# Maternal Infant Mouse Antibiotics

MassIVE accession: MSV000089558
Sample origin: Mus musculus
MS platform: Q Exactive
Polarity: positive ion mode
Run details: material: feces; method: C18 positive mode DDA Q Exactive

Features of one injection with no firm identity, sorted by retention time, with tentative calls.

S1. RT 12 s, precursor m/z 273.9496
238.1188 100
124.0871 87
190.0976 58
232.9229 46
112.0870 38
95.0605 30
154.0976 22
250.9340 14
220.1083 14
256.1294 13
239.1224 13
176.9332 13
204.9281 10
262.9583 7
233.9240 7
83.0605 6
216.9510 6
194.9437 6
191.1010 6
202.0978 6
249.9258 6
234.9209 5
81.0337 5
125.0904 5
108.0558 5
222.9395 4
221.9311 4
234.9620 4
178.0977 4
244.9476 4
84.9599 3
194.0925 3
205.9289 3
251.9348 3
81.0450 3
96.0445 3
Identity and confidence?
Likely inorganic or metal-containing ion. This scan alone may not settle the call. (p = 0.78)

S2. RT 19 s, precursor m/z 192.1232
86.0602 100 C4H8NO+ (C4H10O3 lost)
192.1230 99 C8H18NO4+ precursor
133.0320 87
131.0534 69
148.0794 66
146.0601 50
156.0657 50
130.0501 41 C5H8NO3+ (C3H10O lost)
100.0758 40 C5H10NO+ (C3H8O3 lost)
174.1127 37 C8H16NO3+ (H2O lost)
84.0446 29 C4H6NO+ (C4H12O3 lost)
174.0764 28
102.0551 27 C4H8NO2+ (C4H10O2 lost)
146.0642 24
74.0604 24 C3H8NO+ (C5H10O3 lost)
156.1022 23 C8H14NO2+ (2 H2O lost)
146.1177 21 C7H16NO2+ (CH2O2 lost)
70.0655 21 C4H8N+ (C4H10O4 lost)
128.1072 19 C7H14NO+ (CH2O2 + H2O lost)
85.0480 18
145.0399 18
60.0813 18 C3H10N+ (C5H8O4 lost)
145.1053 18
72.0811 18 C4H10N+ (C4H8O4 lost)
128.0709 17 C6H10NO2+ (C2H8O2 lost)
129.0184 17
132.0540 17
114.0915 16 C6H12NO+ (C2H6O3 lost)
97.0650 16 C6H9O+ (C2H9NO3 lost)
146.0813 16 C6H12NO3+ (C2H6O lost)
146.0273 14
110.0601 14 C6H8NO+ (C2H10O3 lost)
101.0599 13 C5H9O2+ (C3H9NO2 lost)
128.0530 13
87.0442 12 C4H7O2+ (C4H11NO2 lost)
132.1022 11 C6H14NO2+ (C2H4O2 lost)
What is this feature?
Likely formula C8H17NO4 ([M+H]+, ion C8H18NO4+). (p = 0.75).
Possible structures for C8H17NO4 [M+H]+ (probability): Mycaminose, CC(O)C(O)C(C(O)C=O)N(C)C: 0.14; 2-ethyl-6-(hydroxymethyl)piperidine-3,4,5-triol, CCC1NC(CO)C(O)C(O)C1O: 0.07; none of these: 0.79

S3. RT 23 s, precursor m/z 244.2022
100.0758 100 C5H10NO+ (C7H16N2O lost)
244.2023 97 C12H26N3O2+ precursor
114.0915 49 C6H12NO+ (C6H14N2O lost)
185.0923 31
70.0655 24 C4H8N+ (C8H18N2O2 lost)
142.0865 22 C7H12NO2+ (C5H14N2 lost)
84.0810 21 C5H10N+ (C7H16N2O2 lost)
162.0551 20
227.1028 18
98.0602 16 C5H8NO+ (C7H18N2O lost)
116.0707 16 C5H10NO2+ (C7H16N2 lost)
128.0708 14 C6H10NO2+ (C6H16N2 lost)
72.0811 12 C4H10N+ (C8H16N2O2 lost)
86.0966 12 C5H12N+ (C7H14N2O2 lost)
115.0868 11 C5H11N2O+ (C7H15NO lost)
114.0552 11 C5H8NO2+ (C7H18N2 lost)
158.0926 10 C6H12N3O2+ (C6H14 lost)
124.0759 10 C7H10NO+ (C5H16N2O lost)
186.1125 10
140.0708 10
128.1071 10 C7H14NO+ (C5H12N2O lost)
183.1128 9
175.1192 9
228.1346 9
130.0864 9 C6H12NO2+ (C6H14N2 lost)
184.0970 9
132.0657 8
168.0656 8
86.0602 7 C4H8NO+ (C8H18N2O lost)
126.0551 7 C6H8NO2+ (C6H18N2 lost)
125.0598 7 C7H9O2+ (C5H17N3 lost)
200.1283 7
110.0602 6 C6H8NO+ (C6H18N2O lost)
97.0649 6 C6H9O+ (C6H17N3O lost)
157.0974 6 C7H13N2O2+ (C5H13N lost)
226.1078 6
Annotation?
Likely formula C12H25N3O2 ([M+H]+, ion C12H26N3O2+). Class: Carboxylic acids and derivatives. This scan alone may not settle the call. (p = 0.89).
Possible structures for C12H25N3O2 [M+H]+ (probability): CCC(=O)NCCCCNCCCNC(C)=O (in silico): 0.10; CCC(=O)NCCCNCCCCNC(C)=O (in silico): 0.04; none of these: 0.86

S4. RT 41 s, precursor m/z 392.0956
149.0235 100 C8H5O3+
392.0957 37 C16H19NNaO9+ precursor
122.0966 24 C8H12N+
105.0700 22 C8H9+
71.0859 13 C5H11+
85.0286 13 C4H5O2+
150.0268 11
57.0704 10 C4H9+
84.0809 9 C5H10N+
70.0655 9 C4H8N+
167.0340 8 C8H7O4+
86.0966 4 C5H12N+
355.1872 4
116.0708 4
171.0653 3
72.0810 3
112.1124 3
128.0708 3
69.0338 3
230.0424 3
156.0770 2
123.0998 2
199.8030 2
81.0337 2
110.0714 2
213.8610 2
130.0864 2
344.2893 2
254.0997 2
Best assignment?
Likely formula C16H19NO9 ([M+Na]+, ion C16H19NNaO9+). This ion alone may not settle the call. (p = 0.85)

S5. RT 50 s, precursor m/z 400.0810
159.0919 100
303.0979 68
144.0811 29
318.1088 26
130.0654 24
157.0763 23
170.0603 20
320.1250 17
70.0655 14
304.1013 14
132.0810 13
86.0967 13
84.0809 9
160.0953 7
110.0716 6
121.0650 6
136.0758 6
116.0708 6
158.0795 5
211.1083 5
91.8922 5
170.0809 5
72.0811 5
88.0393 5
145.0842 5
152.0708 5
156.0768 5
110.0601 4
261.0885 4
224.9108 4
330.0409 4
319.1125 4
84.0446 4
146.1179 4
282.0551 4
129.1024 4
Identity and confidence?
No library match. Tentative formulas, best first: C15H18N3O8S+ (89% of fragment height). If right, neutral C15H17N3O8S, [M+H]+. Assuming C15H18N3O8S+: peaks explained: 320.1250 C15H18N3O5+, 318.1088 C15H16N3O5+, 303.0979 C15H15N2O5+, 211.1083 C10H15N2O3+, 170.0809 C8H12NO3+, 159.0919 C10H11N2+, 157.0763 C10H9N2+, 156.0768 C6H10N3O2+, 152.0708 C8H10NO2+, 144.0811 C10H10N+, 136.0758 C8H10NO+, 132.0810 C9H10N+, 130.0654 C9H8N+, 121.0650 C8H9O+, 116.0708 C5H10NO2+, 110.0716 C5H8N3+, 110.0601 C6H8NO+, 88.0393 C3H6NO2+, 86.0967 C5H12N+, 84.0809 C5H10N+, 72.0811 C4H10N+, 70.0655 C4H8N+. Precursor loses SO3 to 320.1250.

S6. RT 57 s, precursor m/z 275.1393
275.1394 100 C15H19N2O3+ precursor
115.0869 19 C5H11N2O+ (C10H8O2 lost)
86.0967 17 C5H12N+ (C10H7NO3 lost)
193.1339 12 C11H17N2O+ (C4H2O2 lost)
133.0284 11 C8H5O2+ (C7H14N2O lost)
132.1023 11 C6H14NO2+ (C9H5NO lost)
143.0818 10 C6H11N2O2+ (C9H8O lost)
70.0656 10 C4H8N+
116.0708 7 C5H10NO2+ (C10H9NO lost)
79.0546 6 C6H7+ (C9H12N2O3 lost)
151.0391 6 C8H7O3+ (C7H12N2 lost)
121.0650 6 C8H9O+ (C7H10N2O2 lost)
107.0492 5 C7H7O+ (C8H12N2O2 lost)
197.8912 5
120.0809 5 C8H10N+ (C7H9NO3 lost)
72.0811 5 C4H10N+
123.0442 4 C7H7O2+ (C8H12N2O lost)
188.0708 4 C11H10NO2+ (C4H9NO lost)
95.0493 4 C6H7O+ (C9H12N2O2 lost)
253.8807 4
224.9276 4
203.1393 3
229.1551 3
83.0606 3 C4H7N2+ (C11H12O3 lost)
60.0813 3 C3H10N+
126.0221 3
146.0602 3 C9H8NO+ (C6H11NO2 lost)
114.0915 3 C6H12NO+ (C9H7NO2 lost)
145.1017 3 C11H13+ (C4H6N2O3 lost)
157.1340 2
67.0547 2 C5H7+
85.0286 2 C4H5O2+ (C11H14N2O lost)
253.7668 2
118.0863 2 C5H12NO2+ (C10H7NO lost)
84.0811 2 C5H10N+ (C10H9NO3 lost)
111.0442 2 C6H7O2+ (C9H12N2O lost)
What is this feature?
Best ion formula, uncertain: C15H19N2O3+. (p = 0.53)

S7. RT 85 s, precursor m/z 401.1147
303.1376 100 C13H23N2O4S+ (H3PO4 lost)
159.0591 24 C6H11N2OS+
304.1413 12
99.0554 12 C4H7N2O+
175.0537 10 C6H11N2O2S+
70.0655 10 C4H8N+
142.0863 10 C7H12NO2+
144.0810 9 C10H10N+
86.0966 8 C5H12N+
103.0215 7 C4H7OS+
184.0970 7 C9H14NO3+
88.0216 6 C3H6NS+
261.1268 6 C11H21N2O3S+ (C2H5O5P lost)
226.0716 5 C10H12NO5+ (C3H14NO3PS lost)
183.0423 4 C5H12O5P+
211.1082 4 C10H15N2O3+ (C3H11O5PS lost)
84.0811 4 C5H10N+
224.0688 4 C7H15NO5P+ (C6H11NO3S lost)
95.0495 4
201.0688 4
72.0811 4
192.0077 4
91.8927 3
150.8556 3
Identity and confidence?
[M+H]+ of C13H25N2O8PS; best candidate, uncertain: S-acetylphosphopantotheine, CC(=O)SCCNC(=O)CCNC(=O)C(O)C(C)(C)COP(=O)(O)O. Class: Carboxylic acids and derivatives. (p = 0.66).
Possible structures for C13H25N2O8PS [M+H]+ (probability): S-acetylphosphopantotheine, CC(=O)SCCNC(=O)CCNC(=O)C(O)C(C)(C)COP(=O)(O)O: 0.66; none of these: 0.34

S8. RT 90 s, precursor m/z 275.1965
116.1071 100 C6H14NO+ (C7H13NO3 lost)
176.1072 23 C11H14NO+ (C2H13NO3 lost)
162.0552 18
186.0913 17
69.0339 14 C4H5O+
275.1962 13 C13H27N2O4+ precursor
86.0967 12 C5H12N+ (C8H15NO4 lost)
188.0708 10
101.0599 8 C5H9O2+ (C8H18N2O2 lost)
253.8815 8
148.0759 8 C9H10NO+ (C4H17NO3 lost)
193.1337 8 C11H17N2O+ (C2H10O3 lost)
162.0765 7 C6H12NO4+ (C7H15N lost)
111.0442 6 C6H7O2+ (C7H20N2O2 lost)
197.8913 6
55.0548 5 C4H7+
144.0658 5 C6H10NO3+ (C7H17NO lost)
241.0969 5
231.0763 5
130.0654 4 C9H8N+ (C4H19NO4 lost)
158.0968 4
146.0606 4
114.0916 4
166.0867 4
168.0810 4
83.0494 3
224.9284 3
235.8701 3
109.1015 3
93.0338 3
98.0968 3
74.0604 3
218.0816 3
262.7764 2
95.0495 2
86.0601 2
Annotation?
Best ion formula, uncertain: C13H27N2O4+. (p = 0.76)

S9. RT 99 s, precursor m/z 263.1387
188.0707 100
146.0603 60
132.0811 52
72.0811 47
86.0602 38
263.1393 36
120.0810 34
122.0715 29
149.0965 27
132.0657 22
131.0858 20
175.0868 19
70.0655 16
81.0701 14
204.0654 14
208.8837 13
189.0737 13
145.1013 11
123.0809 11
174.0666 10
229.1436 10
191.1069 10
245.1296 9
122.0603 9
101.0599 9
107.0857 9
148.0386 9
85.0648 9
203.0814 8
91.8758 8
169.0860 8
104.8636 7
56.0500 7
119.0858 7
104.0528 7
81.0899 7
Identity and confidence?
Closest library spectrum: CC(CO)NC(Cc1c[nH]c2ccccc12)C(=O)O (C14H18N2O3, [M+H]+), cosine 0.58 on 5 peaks; too weak to name it. Tentative formulas, best first: C14H19N2O3+ (81% of fragment height). Assuming C14H19N2O3+: main product ions: 245.1296 C14H17N2O2+, 204.0654 C11H10NO3+, 203.0814 C11H11N2O2+, 191.1069 C12H15O2+, 188.0707 C11H10NO2+, 175.0868 C10H11N2O+, 169.0860 C9H13O3+, 149.0965 C10H13O+, 148.0386 C8H6NO2+, 146.0603 C9H8NO+, 145.1013 C11H13+, 132.0811 C9H10N+, 132.0657 C5H10NO3+, 131.0858 C10H11+, 123.0809 C8H11O+, 122.0603 C7H8NO+, 120.0810 C8H10N+, 119.0858 C9H11+, 107.0857 C8H11+, 101.0599 C5H9O2+, 86.0602 C4H8NO+, 85.0648 C5H9O+, 81.0701 C6H9+, 72.0811 C4H10N+, 70.0655 C4H8N+, 56.0500 C3H6N+. Precursor loses C3H9N to 204.0654.

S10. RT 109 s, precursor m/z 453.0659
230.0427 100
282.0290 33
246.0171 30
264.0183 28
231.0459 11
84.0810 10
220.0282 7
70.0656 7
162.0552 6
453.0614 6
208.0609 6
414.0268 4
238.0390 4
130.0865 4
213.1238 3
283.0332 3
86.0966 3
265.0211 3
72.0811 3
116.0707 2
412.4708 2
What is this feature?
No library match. Tentative formulas, best first: C13H18N4O12P+ (94% of fragment height). Small ions: 84.0810 C5H10N+, 70.0656 C4H8N+.

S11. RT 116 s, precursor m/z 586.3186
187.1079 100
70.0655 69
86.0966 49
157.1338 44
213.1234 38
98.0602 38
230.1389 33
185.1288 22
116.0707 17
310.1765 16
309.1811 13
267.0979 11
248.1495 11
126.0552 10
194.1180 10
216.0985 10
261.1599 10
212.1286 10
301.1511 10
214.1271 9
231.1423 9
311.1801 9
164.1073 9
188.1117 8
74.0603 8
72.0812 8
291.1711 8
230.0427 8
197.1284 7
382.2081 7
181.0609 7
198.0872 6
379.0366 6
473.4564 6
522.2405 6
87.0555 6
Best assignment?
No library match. Formula: undetermined. Small ions: 164.1073 C10H14NO+, 157.1338 C8H17N2O+, 126.0552 C6H8NO2+, 116.0707 C5H10NO2+, 98.0602 C5H8NO+, 87.0555 C3H7N2O+, 86.0966 C5H12N+, 74.0603 C3H8NO+, 72.0812 C4H10N+, 70.0655 C4H8N+. Often a marker: 86.0966 (leucine or isoleucine immonium), 70.0655 (proline immonium); isomers are possible.

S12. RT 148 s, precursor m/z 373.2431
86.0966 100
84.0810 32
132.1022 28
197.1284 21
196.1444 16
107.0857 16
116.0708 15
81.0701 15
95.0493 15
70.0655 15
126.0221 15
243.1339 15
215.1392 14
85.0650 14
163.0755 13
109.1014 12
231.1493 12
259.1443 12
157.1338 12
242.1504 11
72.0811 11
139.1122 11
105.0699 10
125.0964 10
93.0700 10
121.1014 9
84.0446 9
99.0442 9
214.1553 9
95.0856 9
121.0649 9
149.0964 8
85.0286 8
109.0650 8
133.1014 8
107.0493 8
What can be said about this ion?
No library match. Formula: undetermined. Small ions: 157.1338 C8H17N2O+, 149.0964 C10H13O+, 139.1122 C9H15O+, 133.1014 C10H13+, 132.1022 C6H14NO2+, 125.0964 C8H13O+, 121.0649 C8H9O+, 116.0708 C5H10NO2+, 109.1014 C8H13+, 109.0650 C7H9O+, 107.0857 C8H11+, 107.0493 C7H7O+, 105.0699 C8H9+, 99.0442 C5H7O2+, 95.0856 C7H11+, 95.0493 C6H7O+, 93.0700 C7H9+, 86.0966 C5H12N+, 85.0650 C5H9O+, 85.0286 C4H5O2+, 84.0810 C5H10N+, 84.0446 C4H6NO+, 81.0701 C6H9+, 72.0811 C4H10N+, 70.0655 C4H8N+. Often a marker: 86.0966 (leucine or isoleucine immonium), 84.0810 (lysine or pipecolate immonium); isomers are possible.

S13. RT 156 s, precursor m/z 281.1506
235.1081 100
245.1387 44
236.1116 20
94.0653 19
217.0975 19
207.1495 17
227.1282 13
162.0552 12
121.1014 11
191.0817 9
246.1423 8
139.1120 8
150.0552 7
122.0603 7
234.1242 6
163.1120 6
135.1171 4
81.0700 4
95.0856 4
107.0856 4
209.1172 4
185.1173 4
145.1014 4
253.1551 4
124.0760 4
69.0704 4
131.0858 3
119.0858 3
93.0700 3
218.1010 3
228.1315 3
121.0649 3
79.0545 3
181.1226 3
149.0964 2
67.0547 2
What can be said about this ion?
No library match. Formula: undetermined. Precursor loses C2H6O to 235.1081, C2H2O3 to 207.1495. Small ions: 163.1120 C11H15O+, 139.1120 C9H15O+, 122.0603 C7H8NO+, 94.0653 C6H8N+.

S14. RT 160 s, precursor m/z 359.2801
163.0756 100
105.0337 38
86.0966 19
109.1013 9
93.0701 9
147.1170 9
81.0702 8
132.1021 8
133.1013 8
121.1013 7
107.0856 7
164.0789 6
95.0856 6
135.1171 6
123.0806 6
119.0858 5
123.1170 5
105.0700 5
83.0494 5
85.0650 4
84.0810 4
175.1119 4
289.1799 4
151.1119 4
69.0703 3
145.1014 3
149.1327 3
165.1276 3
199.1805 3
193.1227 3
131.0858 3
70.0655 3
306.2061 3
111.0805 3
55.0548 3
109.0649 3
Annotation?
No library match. Formula: undetermined. Small ions: 147.1170 C11H15+, 135.1171 C10H15+, 133.1013 C10H13+, 132.1021 C6H14NO2+, 123.0806 C8H11O+, 109.1013 C8H13+, 107.0856 C8H11+, 95.0856 C7H11+, 93.0701 C7H9+, 86.0966 C5H12N+, 81.0702 C6H9+. Often a marker: 86.0966 (leucine or isoleucine immonium); isomers are possible.

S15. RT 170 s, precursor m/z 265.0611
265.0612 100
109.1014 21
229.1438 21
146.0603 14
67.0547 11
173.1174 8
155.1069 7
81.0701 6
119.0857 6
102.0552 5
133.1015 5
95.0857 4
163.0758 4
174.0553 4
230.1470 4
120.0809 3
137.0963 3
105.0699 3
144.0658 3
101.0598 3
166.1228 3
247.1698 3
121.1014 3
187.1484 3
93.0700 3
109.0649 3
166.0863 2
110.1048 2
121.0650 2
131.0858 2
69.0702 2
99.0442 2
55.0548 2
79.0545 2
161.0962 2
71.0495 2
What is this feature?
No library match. Formula: undetermined. Small ions: 144.0658 C6H10NO3+, 137.0963 C9H13O+, 133.1015 C10H13+, 131.0858 C10H11+, 121.0650 C8H9O+, 119.0857 C9H11+, 109.0649 C7H9O+, 105.0699 C8H9+, 102.0552 C4H8NO2+, 101.0598 C5H9O2+, 99.0442 C5H7O2+, 95.0857 C7H11+, 93.0700 C7H9+, 81.0701 C6H9+, 79.0545 C6H7+, 71.0495 C4H7O+, 69.0702 C5H9+, 67.0547 C5H7+, 55.0548 C4H7+.

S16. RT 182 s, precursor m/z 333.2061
149.0600 100 C9H9O2+ (C11H20O2 lost)
255.1131 25
150.0633 21
301.1185 10
105.0336 8 C7H5O+
81.0701 6 C6H9+
109.1014 6 C8H13+
256.1167 5
95.0856 5 C7H11+
107.0857 5 C8H11+
133.1014 4 C10H13+
69.0703 4
93.0700 3
215.1795 3
67.0546 3
121.1013 3
315.1958 3
105.0700 3
159.1172 3
137.0600 3
119.0857 3
227.1183 3
173.0637 3
297.1852 3
130.0654 3
97.0649 3
135.1170 2
145.1016 2
283.1092 2
91.0543 2
137.0962 2
263.1279 2
125.0600 2
83.0494 2
95.0493 2
302.1220 2
Best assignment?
The ion is C20H29O4+. This scan alone may not settle the call. (p = 0.97)
